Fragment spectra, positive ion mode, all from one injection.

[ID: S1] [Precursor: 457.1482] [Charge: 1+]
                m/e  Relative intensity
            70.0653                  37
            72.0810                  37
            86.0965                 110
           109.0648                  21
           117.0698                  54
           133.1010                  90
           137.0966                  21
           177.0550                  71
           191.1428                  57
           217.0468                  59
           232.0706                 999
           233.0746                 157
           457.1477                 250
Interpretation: Fragments with one fitting formula: 133.1010 C10H13+, 117.0698 C9H9+, 86.0965 C5H12N+. It comes off at 180 s.

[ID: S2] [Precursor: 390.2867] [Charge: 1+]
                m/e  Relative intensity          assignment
            57.0703                  94             C4H9+
            71.0857                 158            C5H11+
            84.0445                  78
            86.0965                 483
           107.0855                  73            C8H11+
           109.1011                  65            C8H13+
           120.0808                 914
           121.0842                  69
           127.0387                  84
           132.1020                 109
           149.0234                 999           C8H5O3+
           151.0390                 120           C8H7O3+
           166.0865                 599         C9H12NO2+
           167.0340                  73           C8H7O4+
           167.0705                 152          C9H11O3+
           197.1285                 199
           231.1132                  43
           373.1989                  84
Interpretation: Ion formula probably C20H40NO6+. A better scan would help confirm this. Estimated probability 0.66. It comes off at 181 s.

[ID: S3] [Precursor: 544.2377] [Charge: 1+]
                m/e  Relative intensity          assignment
            70.0654                  58
            85.0285                  44           C4H5O2+
            86.0965                  73
           120.0807                  42
           227.1068                  37
           245.1173                 234         C15H17O3+
           255.0650                 999         C15H11O4+
           255.1373                  38
           273.1119                 138         C16H17O4+
           273.1480                 265         C17H21O3+
           274.1513                  56
           291.1223                 184         C16H19O5+
           301.1429                 324         C18H21O4+
           302.1461                  57
           319.1537                 200         C18H23O5+
           347.1486                 227         C19H23O6+
           365.1595                 293         C19H25O7+
           366.1603                  51
Interpretation: Ion formula probably C25H38NO12+. Estimated probability 0.69. It comes off at 181 s.

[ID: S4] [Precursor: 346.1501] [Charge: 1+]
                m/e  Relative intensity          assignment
            81.0701                 142             C6H9+
            99.0442                 123           C5H7O2+
           105.0700                 101             C8H9+
           107.0491                 138            C7H7O+
           119.0858                 153            C9H11+
           133.1011                 259           C10H13+
           147.0804                 284          C10H11O+
           161.0961                 999          C11H13O+
           162.1001                 130
           165.0914                 141         C10H13O2+
           177.0546                 154          C10H9O3+
           179.1067                 172         C11H15O2+
           189.0909                 241         C12H13O2+
           207.1017                 566         C12H15O3+
           245.1172                 255
           273.1483                 272
           301.1425                 155
           329.1231                 206         C15H21O8+
Interpretation: Likely formula C15H20O8 ([M+NH4]+, ion C15H24NO8+). Estimated probability 0.84. It comes off at 181 s.
Chance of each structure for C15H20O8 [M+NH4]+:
- CC(=CC=CCC(C)C(CC(=O)O)OC(=O)CC(=O)O)C(=O)O (in silico) (0.10)
- none of these (0.90)

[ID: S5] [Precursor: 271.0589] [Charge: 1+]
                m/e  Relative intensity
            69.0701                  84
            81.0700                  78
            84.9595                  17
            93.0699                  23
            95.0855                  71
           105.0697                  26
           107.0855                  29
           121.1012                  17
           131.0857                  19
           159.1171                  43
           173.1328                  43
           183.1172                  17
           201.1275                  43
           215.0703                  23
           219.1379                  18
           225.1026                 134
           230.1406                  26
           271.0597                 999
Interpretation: Fragments with one fitting formula: 131.0857 C10H11+, 105.0697 C8H9+, 93.0699 C7H9+, 81.0700 C6H9+, 69.0701 C5H9+. It comes off at 181 s.

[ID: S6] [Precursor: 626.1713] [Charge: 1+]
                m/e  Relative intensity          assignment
           117.0334                  26
           145.0283                 327           C9H5O2+
           146.0316                  30
           177.0546                 999          C10H9O3+
           178.0579                 108
           181.0493                 166           C9H9O4+
Interpretation: Likely formula C27H28O16 ([M+NH4]+, ion C27H32NO16+). Estimated probability 0.75. It comes off at 182 s.

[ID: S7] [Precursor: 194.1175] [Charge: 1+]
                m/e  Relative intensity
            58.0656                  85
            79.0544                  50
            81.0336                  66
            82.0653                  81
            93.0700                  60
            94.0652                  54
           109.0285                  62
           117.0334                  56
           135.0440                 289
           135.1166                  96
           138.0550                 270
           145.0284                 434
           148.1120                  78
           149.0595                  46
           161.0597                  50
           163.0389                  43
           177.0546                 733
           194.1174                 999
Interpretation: Ion formula probably C11H16NO2+. It comes off at 182 s.

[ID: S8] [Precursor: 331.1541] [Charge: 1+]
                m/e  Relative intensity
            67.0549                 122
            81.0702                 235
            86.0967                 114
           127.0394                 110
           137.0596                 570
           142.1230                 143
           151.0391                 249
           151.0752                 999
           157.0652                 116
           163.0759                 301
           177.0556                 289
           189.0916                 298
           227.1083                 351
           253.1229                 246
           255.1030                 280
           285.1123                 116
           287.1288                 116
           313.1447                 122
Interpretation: Losses from the precursor: H2O to 313.1447, C2H6O to 285.1123. Fragments with one fitting formula: 142.1230 C8H16NO+, 86.0967 C5H12N+, 81.0702 C6H9+, 67.0549 C5H7+. It comes off at 183 s.

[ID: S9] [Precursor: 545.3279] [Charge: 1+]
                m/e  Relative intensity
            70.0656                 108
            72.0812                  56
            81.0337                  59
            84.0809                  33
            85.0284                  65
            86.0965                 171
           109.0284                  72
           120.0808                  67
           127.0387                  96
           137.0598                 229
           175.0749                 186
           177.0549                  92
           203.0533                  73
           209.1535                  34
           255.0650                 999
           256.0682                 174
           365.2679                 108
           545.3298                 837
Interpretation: Fragments with one fitting formula: 120.0808 C8H10N+, 109.0284 C6H5O2+, 86.0965 C5H12N+, 85.0284 C4H5O2+, 81.0337 C5H5O+, 72.0812 C4H10N+, 70.0656 C4H8N+. It comes off at 183 s.

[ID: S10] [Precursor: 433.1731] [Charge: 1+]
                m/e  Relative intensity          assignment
            70.0655                  42            C4H8N+
            83.0492                  66            C5H7O+
            85.0284                  23           C4H5O2+
            86.0964                  21           C5H12N+
            95.0493                  18
            95.0855                  17
           120.0805                  17
           123.0553                  18
           127.0390                 224
           128.0422                  18
           175.1478                  21           C13H19+
           181.0495                 468           C9H9O4+
           182.0530                  41
           217.0493                  22          C12H9O4+
           249.0749                  23         C13H13O5+
           271.0597                 215         C15H11O5+
           272.0622                  38
           433.1732                 999 C23H26N2NaO5+ precursor
Interpretation: Tentatively COc1cc(C=CC(=O)NCCCCNC(=O)C=Cc2ccc(O)cc2)ccc1O (C23H26N2O5, [M+Na]+). Class: Cinnamic acids and derivatives. This ion alone may not settle the call. Estimated probability 0.69. It comes off at 184 s.

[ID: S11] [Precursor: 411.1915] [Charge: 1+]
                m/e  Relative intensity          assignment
            70.0655                  83            C4H8N+
            72.0810                  64           C4H10N+
            85.0286                  54           C4H5O2+
            89.1076                  39
           145.0284                 231           C9H5O2+
           147.0440                 341           C9H7O2+
           148.0476                  34
           177.0545                 999          C10H9O3+
           178.0581                  87
           201.0916                  38
           218.1181                  58        C13H16NO2+
           235.1443                 233       C13H19N2O2+
           248.1289                  35
           265.1544                 224       C14H21N2O3+
           266.1580                  39
           271.1685                  47         C18H23O2+
           357.2543                 129
           375.2635                  83
Interpretation: Tentatively COc1cc(C=CC(=O)NCCCCNC(=O)C=Cc2ccc(O)cc2)ccc1O (C23H26N2O5, [M+H]+). Class: Cinnamic acids and derivatives. Estimated probability 0.70. It comes off at 184 s.
Chance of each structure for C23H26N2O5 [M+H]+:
- COc1cc(C=CC(=O)NCCCCNC(=O)C=Cc2ccc(O)cc2)ccc1O (0.70)
- Coumaroyl feruloylputrescine, COc1cc(C=CC(=O)N(CCCCN)C(=O)C=Cc2ccc(O)cc2)ccc1O (0.04)
- none of these (0.26)

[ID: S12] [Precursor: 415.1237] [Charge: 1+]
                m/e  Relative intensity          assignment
            69.0338                  46            C4H5O+
            81.0337                 128            C5H5O+
            97.0284                  55           C5H5O2+
           109.0284                 895           C6H5O2+
           110.0317                  53
           127.0389                 999
           128.0422                  64
           133.1010                  32
           134.1046                  25
           139.0389                  49           C7H7O3+
           169.0495                  97           C8H9O4+
           181.0496                  62           C9H9O4+
           187.0601                  20
           229.0709                  52         C10H13O6+
Interpretation: Likely formula C18H22O11 ([M+H]+, ion C18H23O11+). Estimated probability 0.80. It comes off at 184 s.

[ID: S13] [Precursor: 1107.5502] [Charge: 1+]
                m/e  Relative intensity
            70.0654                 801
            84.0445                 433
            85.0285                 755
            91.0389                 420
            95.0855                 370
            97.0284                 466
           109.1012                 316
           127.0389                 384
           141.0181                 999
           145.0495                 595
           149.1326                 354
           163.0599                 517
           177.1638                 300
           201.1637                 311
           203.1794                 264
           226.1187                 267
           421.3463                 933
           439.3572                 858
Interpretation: Fragments with one fitting formula: 149.1326 C11H17+, 109.1012 C8H13+, 97.0284 C5H5O2+, 95.0855 C7H11+, 91.0389 C3H7O3+, 85.0285 C4H5O2+, 84.0445 C4H6NO+, 70.0654 C4H8N+. It comes off at 184 s.

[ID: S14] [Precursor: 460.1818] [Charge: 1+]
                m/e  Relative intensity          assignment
            69.0338                 104            C4H5O+
            81.0336                 123            C5H5O+
            85.0285                 234           C4H5O2+
            86.0965                  76
            93.0701                  76             C7H9+
            97.0284                 138           C5H5O2+
           105.0182                 100           C3H5O4+
           109.0284                 786           C6H5O2+
           125.0594                  71           C7H9O2+
           127.0389                 999
           135.1168                 431           C10H15+
           145.0498                  70           C6H9O4+
           149.1324                  74           C11H17+
           169.0496                 118           C8H9O4+
           177.1276                  74          C12H17O+
           195.1016                 140         C11H15O3+
           195.1378                 254         C12H19O2+
           255.0646                  93
Interpretation: Likely formula C20H26O11 ([M+NH4]+, ion C20H30NO11+). Estimated probability 0.82. It comes off at 185 s.

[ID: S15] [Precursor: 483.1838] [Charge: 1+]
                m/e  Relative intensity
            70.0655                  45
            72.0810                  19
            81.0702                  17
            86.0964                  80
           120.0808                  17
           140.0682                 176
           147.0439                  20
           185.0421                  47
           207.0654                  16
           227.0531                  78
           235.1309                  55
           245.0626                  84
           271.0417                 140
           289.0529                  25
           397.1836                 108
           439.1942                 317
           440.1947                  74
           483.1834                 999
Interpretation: Losses from the precursor: CO2 to 439.1942, C3H2O3 to 397.1836. Fragments with one fitting formula: 120.0808 C8H10N+, 86.0964 C5H12N+, 81.0702 C6H9+, 72.0810 C4H10N+, 70.0655 C4H8N+. It comes off at 186 s.

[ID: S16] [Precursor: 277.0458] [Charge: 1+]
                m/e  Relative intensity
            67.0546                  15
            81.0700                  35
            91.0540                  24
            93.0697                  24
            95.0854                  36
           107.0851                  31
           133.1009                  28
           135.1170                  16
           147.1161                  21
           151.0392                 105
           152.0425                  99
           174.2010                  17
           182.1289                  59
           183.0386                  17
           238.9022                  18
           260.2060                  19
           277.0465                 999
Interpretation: Ion formula probably C15H10NaO4+. This ion alone may not settle the call. It comes off at 186 s.

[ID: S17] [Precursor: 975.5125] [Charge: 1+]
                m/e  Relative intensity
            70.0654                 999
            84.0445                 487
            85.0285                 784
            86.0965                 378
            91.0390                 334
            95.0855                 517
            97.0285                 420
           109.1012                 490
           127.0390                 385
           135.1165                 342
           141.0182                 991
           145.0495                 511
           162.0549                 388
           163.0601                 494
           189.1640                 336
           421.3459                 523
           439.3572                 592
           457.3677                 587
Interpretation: Fragments with one fitting formula: 135.1165 C10H15+, 109.1012 C8H13+, 97.0285 C5H5O2+, 95.0855 C7H11+, 91.0390 C3H7O3+, 86.0965 C5H12N+, 85.0285 C4H5O2+, 84.0445 C4H6NO+, 70.0654 C4H8N+. It comes off at 187 s.

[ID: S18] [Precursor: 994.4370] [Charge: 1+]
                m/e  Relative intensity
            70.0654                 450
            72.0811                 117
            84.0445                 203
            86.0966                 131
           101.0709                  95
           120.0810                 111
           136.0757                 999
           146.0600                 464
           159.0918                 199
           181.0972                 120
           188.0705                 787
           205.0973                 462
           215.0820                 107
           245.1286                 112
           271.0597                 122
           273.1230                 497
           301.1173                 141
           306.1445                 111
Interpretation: Fragments with one fitting formula: 159.0918 C10H11N2+, 136.0757 C8H10NO+, 120.0810 C8H10N+, 101.0709 C4H9N2O+, 86.0966 C5H12N+, 84.0445 C4H6NO+, 72.0811 C4H10N+, 70.0654 C4H8N+. It comes off at 187 s.

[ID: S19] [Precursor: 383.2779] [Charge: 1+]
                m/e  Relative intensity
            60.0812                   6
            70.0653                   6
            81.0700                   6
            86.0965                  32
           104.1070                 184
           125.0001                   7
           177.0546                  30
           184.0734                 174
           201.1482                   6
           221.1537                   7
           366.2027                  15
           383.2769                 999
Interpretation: Fragments with one fitting formula: 104.1070 C5H14NO+, 86.0965 C5H12N+. It comes off at 189 s.

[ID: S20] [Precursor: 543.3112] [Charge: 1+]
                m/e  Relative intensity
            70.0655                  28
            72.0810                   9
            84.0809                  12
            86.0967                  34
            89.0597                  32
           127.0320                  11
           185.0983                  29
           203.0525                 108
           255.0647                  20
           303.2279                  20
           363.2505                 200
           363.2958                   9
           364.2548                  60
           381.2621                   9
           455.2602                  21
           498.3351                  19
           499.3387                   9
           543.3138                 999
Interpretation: Fragments with one fitting formula: 89.0597 C4H9O2+, 86.0967 C5H12N+, 84.0809 C5H10N+, 70.0655 C4H8N+. It comes off at 189 s.

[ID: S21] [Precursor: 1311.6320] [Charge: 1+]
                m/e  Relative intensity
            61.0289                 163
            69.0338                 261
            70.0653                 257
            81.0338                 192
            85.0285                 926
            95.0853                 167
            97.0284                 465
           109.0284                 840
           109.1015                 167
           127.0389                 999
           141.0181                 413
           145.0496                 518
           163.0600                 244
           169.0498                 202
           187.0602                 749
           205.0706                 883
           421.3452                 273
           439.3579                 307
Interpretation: Fragments with one fitting formula: 109.1015 C8H13+, 109.0284 C6H5O2+, 97.0284 C5H5O2+, 95.0853 C7H11+, 85.0285 C4H5O2+, 81.0338 C5H5O+, 70.0653 C4H8N+, 69.0338 C4H5O+, 61.0289 C2H5O2+. It comes off at 189 s.

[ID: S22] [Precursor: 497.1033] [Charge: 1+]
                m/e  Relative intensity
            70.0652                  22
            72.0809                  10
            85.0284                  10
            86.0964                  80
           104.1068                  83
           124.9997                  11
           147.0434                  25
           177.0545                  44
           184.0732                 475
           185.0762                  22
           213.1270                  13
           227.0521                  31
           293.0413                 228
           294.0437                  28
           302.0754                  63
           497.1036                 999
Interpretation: Ranked ion formulas (unconfirmed): C20H21N2O13+ 0.68. Top candidate: [M+H]+ of C20H20N2O13. Assuming C20H21N2O13+: main product ions: 293.0413 C12H9N2O7+, 227.0521 C5H11N2O8+, 177.0545 C10H9O3+, 147.0434 C9H7O2+, 86.0964 C5H12N+, 70.0652 C4H8N+. It comes off at 190 s.

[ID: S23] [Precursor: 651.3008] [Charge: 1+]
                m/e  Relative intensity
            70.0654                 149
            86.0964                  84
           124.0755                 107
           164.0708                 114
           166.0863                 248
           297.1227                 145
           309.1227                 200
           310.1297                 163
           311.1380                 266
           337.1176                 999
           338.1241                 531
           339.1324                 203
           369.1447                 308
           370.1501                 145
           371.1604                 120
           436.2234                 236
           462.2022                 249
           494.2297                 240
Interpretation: Fragments with one fitting formula: 86.0964 C5H12N+, 70.0654 C4H8N+. It comes off at 192 s.

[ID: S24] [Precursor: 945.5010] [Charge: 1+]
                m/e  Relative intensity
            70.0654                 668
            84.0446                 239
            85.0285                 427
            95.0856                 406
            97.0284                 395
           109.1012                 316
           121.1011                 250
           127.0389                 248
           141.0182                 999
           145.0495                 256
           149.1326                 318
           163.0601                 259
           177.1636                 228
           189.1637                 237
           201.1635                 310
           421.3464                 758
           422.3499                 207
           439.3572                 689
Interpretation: Fragments with one fitting formula: 149.1326 C11H17+, 121.1011 C9H13+, 109.1012 C8H13+, 97.0284 C5H5O2+, 95.0856 C7H11+, 85.0285 C4H5O2+, 84.0446 C4H6NO+, 70.0654 C4H8N+. It comes off at 192 s.

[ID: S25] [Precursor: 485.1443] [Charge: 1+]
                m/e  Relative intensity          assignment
           140.0680                  48
           145.0284                  69           C9H5O2+
           177.0545                 413          C10H9O3+
           255.0649                 999         C15H11O4+
           256.0682                 154
           265.1541                 148
           441.2025                  46
Interpretation: Likely formula C25H24O10 ([M+H]+, ion C25H25O10+). Class: Isoflavonoids. Estimated probability 0.82. It comes off at 193 s.
Chance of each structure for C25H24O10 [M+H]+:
- CC=CC(=O)OCC1OC(Oc2ccc3c(=O)c(-c4ccc(O)cc4)coc3c2)C(O)C(O)C1O (in silico) (0.21)
- none of these (0.79)

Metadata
Species: Mus musculus
Instrument: Q Exactive
Preparation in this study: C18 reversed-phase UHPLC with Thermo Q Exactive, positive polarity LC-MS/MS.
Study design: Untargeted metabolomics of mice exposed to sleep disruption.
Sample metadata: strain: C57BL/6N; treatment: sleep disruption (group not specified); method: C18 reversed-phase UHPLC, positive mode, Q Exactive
Title: ONR MouseStudy
Accession: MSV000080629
